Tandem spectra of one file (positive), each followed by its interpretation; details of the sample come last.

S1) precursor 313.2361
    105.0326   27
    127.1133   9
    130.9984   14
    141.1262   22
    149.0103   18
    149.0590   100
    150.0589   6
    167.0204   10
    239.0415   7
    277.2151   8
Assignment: Best ion formula, uncertain: C18H33O4+. The call may need more than this one scan. Confidence 0.72. It comes off at 335 s.
Fragment ions: 105.0326 = C7H5O+; 141.1262 = C9H17O+; 149.0590 = C9H9O2+; 277.2151 = C18H29O2+ (2 H2O lost)

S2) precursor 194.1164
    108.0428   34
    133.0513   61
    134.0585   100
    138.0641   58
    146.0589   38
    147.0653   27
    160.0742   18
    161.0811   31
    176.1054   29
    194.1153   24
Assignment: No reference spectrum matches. Formula: undetermined. Losses from the precursor: H2O to 176.1054. It comes off at 320 s.

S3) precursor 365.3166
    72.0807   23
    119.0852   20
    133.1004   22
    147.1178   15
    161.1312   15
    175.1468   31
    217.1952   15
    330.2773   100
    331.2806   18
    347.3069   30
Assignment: Tentatively the lipid FA 18:3;O amide of putrescine (C22H40N2O2, [M+H]+). Confidence 0.85. It comes off at 343 s.
Fragment ions: 72.0807 = C4H10N+; 119.0852 = C9H11+; 133.1004 = C10H13+; 161.1312 = C12H17+; 175.1468 = C13H19+; 217.1952 = C16H25+; 330.2773 = C22H36NO+ (H2O + NH3 lost)

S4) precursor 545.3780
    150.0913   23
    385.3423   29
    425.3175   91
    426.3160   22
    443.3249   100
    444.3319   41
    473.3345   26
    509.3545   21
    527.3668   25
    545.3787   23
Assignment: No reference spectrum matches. Formula candidates: C28H53N2O8+ (score 0.48, explains 93%). Losses from the precursor: H2O to 527.3668, 2 H2O to 509.3545. Fragments with one fitting formula: 150.0913 C9H12NO+. It comes off at 290 s.

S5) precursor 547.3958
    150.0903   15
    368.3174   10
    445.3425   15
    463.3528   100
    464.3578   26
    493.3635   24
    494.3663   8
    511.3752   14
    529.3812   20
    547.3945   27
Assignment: Likely formula C28H54N2O8 ([M+H]+, ion C28H55N2O8+). Confidence 0.90. It comes off at 307 s.
Fragment ions: 150.0903 = C9H12NO+; 445.3425 = C27H45N2O3+; 463.3528 = C27H47N2O4+ (CH8O4 lost); 493.3635 = C28H49N2O5+ (3 H2O lost); 511.3752 = C28H51N2O6+ (2 H2O lost); 529.3812 = C28H53N2O7+ (H2O lost); 547.3945 = precursor

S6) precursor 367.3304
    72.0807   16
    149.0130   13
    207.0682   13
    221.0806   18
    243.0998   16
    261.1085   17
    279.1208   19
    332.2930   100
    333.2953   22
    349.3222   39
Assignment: Composition C22H43N2O2+; not identified further. It comes off at 338 s.

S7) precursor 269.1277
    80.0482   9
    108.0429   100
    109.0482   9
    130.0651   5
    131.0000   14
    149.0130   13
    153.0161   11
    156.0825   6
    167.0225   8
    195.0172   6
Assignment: Best ion formula, uncertain: C16H17N2O2+. Confidence 0.73. It comes off at 289 s.
Fragment ions: 80.0482 = C5H6N+; 108.0429 = C6H6NO+; 130.0651 = C9H8N+

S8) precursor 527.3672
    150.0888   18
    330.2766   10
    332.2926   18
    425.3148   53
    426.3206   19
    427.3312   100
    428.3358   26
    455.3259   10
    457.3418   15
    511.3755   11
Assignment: Likely formula C28H50N2O7 ([M+H]+, ion C28H51N2O7+). This scan alone may not settle the call. Confidence 0.79. It comes off at 329 s.
Fragment ions: 330.2766 = C22H36NO+; 332.2926 = C22H38NO+; 425.3148 = C27H41N2O2+; 427.3312 = C27H43N2O2+; 455.3259 = C28H43N2O3+ (H8O4 lost)

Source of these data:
Source given for the study: food metagenome
Acquired on: maXis
Material: home brewed beer
Extract: ethanol extraction
Method: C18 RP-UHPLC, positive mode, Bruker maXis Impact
Beverage category: beer
Dataset: GFOP beverage
